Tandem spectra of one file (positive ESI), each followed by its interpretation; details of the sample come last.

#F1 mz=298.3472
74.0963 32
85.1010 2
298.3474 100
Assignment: Ion formula C20H44N+; adduct and structure open. Estimated probability 0.99. Retention time: 986 s.
Peaks:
  m/z 298.3474 C20H44N+ (precursor)
  m/z 85.1010 C6H13+
  m/z 74.0963 C4H12N+

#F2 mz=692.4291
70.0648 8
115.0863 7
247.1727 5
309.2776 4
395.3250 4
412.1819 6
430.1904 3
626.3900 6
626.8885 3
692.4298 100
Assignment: Low-mass fragments fit 115.0863 C5H11N2O+, 70.0648 C4H8N+. Commonly read as 70.0648 (proline immonium), though other structures fit. Retention time: 1208 s.

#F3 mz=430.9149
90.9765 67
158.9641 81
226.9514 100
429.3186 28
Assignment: Likely inorganic or metal-containing ion. Estimated probability 0.80. Retention time: 1331 s.

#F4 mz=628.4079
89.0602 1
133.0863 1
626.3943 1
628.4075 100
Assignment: [M+NH4]+ of C30H58O10S; a weak lead is CCCCCCCCC=CCCCCCCCCOCCOCCOCCOCCOCCOC(=O)CS(=O)(=O)O or something close to it. Estimated probability 0.66. Retention time: 1263 s.
Candidates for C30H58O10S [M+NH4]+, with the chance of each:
  CCCCCCCCC=CCCCCCCCCOCCOCCOCCOCCOCCOC(=O)CS(=O)(=O)O: 0.66
  none of these: 0.34
Peaks:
  m/z 628.4075 C30H62NO10S+ (precursor)
  m/z 133.0863 C6H13O3+
  m/z 89.0602 C4H9O2+

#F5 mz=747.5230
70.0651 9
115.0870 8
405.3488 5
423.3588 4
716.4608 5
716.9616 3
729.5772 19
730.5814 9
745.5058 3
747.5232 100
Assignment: Low-mass fragments fit 115.0870 C5H11N2O+, 70.0651 C4H8N+. Commonly read as 70.0651 (proline immonium), though other structures fit. Retention time: 1270 s.

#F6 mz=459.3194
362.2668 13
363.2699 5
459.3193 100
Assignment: Best ion formula, uncertain: C25H44N2NaO4+. Estimated probability 0.72. Retention time: 1076 s.
Peaks:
  m/z 459.3193 C25H44N2NaO4+ (precursor)
  m/z 362.2668 C20H37NNaO3+ loss of C5H7NO

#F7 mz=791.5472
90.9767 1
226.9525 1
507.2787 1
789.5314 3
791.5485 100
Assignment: Best ion formula, uncertain: C40H80NaO13+. This ion alone may not settle the call. Retention time: 1271 s.

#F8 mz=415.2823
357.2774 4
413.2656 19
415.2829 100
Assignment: Ion formula C24H40NaO4+; adduct and structure open. Retention time: 878 s.

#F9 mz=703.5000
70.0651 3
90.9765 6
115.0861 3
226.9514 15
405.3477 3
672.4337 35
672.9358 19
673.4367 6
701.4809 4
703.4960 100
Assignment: Low-mass fragments fit 115.0861 C5H11N2O+, 70.0651 C4H8N+. Retention time: 1269 s.

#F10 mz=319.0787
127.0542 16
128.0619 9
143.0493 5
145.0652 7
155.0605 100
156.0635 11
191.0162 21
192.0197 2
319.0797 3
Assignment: Best ion formula, uncertain: C20H15O2S+. Much of the strong signal is not assigned to this ion. Retention time: 925 s.

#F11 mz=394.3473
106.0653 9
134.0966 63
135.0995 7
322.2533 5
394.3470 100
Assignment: [M+H]+ of C28H43N; best candidate, uncertain: DODPA, CC(C)(C)CC(C)(C)c1ccc(Nc2ccc(C(C)(C)CC(C)(C)C)cc2)cc1. Likely class: Benzene and substituted derivatives. Estimated probability 0.53. Retention time: 1323 s.
Candidates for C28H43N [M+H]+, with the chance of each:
  DODPA, CC(C)(C)CC(C)(C)c1ccc(Nc2ccc(C(C)(C)CC(C)(C)C)cc2)cc1: 0.53
  CCCCCC(C)(C)c1ccc(Nc2ccc(C(C)(C)CCCCC)cc2)cc1: 0.11
  CCCC(C)C(C)(C)c1ccc(Nc2ccc(C(C)(C)C(C)CCC)cc2)cc1: 0.07
  CCC(C)(C)C(C)(C)c1ccc(Nc2ccc(C(C)(C)C(C)(C)CC)cc2)cc1: 0.03
  none of these: 0.26
Peaks:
  m/z 394.3470 C28H44N+ (precursor)
  m/z 322.2533 C23H32N+ loss of C5H12
  m/z 134.0966 C9H12N+
  m/z 106.0653 C7H8N+

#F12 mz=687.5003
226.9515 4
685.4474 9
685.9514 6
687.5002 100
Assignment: Likely inorganic or metal-containing ion. This scan alone may not settle the call. Estimated probability 0.78. Retention time: 1337 s.

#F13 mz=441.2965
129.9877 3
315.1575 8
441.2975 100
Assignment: [M+Na]+ of C26H42O4; a weak lead is Diisononyl phthalate, CC(C)CCCCCCOC(=O)c1ccccc1C(=O)OCCCCCCC(C)C or something close to it. This scan alone may not settle the call. Estimated probability 0.58. Retention time: 1303 s.
Candidates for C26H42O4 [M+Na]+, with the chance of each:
  Diisononyl phthalate, CC(C)CCCCCCOC(=O)c1ccccc1C(=O)OCCCCCCC(C)C: 0.58
  Bis(3,5,5-trimethylhexyl) phthalate, CC(CCOC(=O)c1ccccc1C(=O)OCCC(C)CC(C)(C)C)CC(C)(C)C: 0.08
  Dinonyl phthalate, CCCCCCCCCOC(=O)c1ccccc1C(=O)OCCCCCCCCC: 0.04
  Di(2,6-dimethyl-4-heptyl) phthalate, CC(C)CC(CC(C)C)OC(=O)c1ccccc1C(=O)OC(CC(C)C)CC(C)C: 0.04
  none of these: 0.26
Peaks:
  m/z 441.2975 C26H42NaO4+ (precursor)
  m/z 315.1575 C17H24NaO4+

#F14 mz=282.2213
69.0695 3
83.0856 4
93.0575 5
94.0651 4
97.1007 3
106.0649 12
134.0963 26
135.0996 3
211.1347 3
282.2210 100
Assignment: [M+H]+ of C20H27N; best candidate, uncertain: N-phenyl-4-(2,4,4-trimethylpentan-2-yl)aniline, CC(C)(C)CC(C)(C)c1ccc(Nc2ccccc2)cc1. Likely class: Benzene and substituted derivatives. Estimated probability 0.53. Retention time: 1140 s.
Candidates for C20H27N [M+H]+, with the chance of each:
  N-phenyl-4-(2,4,4-trimethylpentan-2-yl)aniline, CC(C)(C)CC(C)(C)c1ccc(Nc2ccccc2)cc1: 0.53
  DBDPA, CC(C)(C)c1ccc(Nc2ccc(C(C)(C)C)cc2)cc1: 0.10
  4-(2-methylheptan-2-yl)-N-phenylaniline, CCCCCC(C)(C)c1ccc(Nc2ccccc2)cc1: 0.06
  none of these: 0.31
Peaks:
  m/z 282.2210 C20H28N+ (precursor)
  m/z 211.1347 C15H17N+•
  m/z 134.0963 C9H12N+
  m/z 106.0649 C7H8N+
  m/z 97.1007 C7H13+
  m/z 94.0651 C6H8N+
  m/z 93.0575 C6H7N+•
  m/z 83.0856 C6H11+
  m/z 69.0695 C5H9+

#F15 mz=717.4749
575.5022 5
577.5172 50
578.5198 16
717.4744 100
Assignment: Best ion formula, uncertain: C42H67N2NaO4P+. This scan alone may not settle the call. Retention time: 1115 s.

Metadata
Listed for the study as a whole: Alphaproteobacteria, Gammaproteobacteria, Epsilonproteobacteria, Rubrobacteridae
MS platform: maXis
Extract: acetone extract of biomass
Method: C18 reversed phase, positive ESI, maXis QToF
Material: bacterial cells
Title: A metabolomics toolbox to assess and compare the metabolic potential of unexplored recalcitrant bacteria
Keywords: recalcitrant bacteria, marine bacteria, soil bacteria, novel bacteria species
Accession: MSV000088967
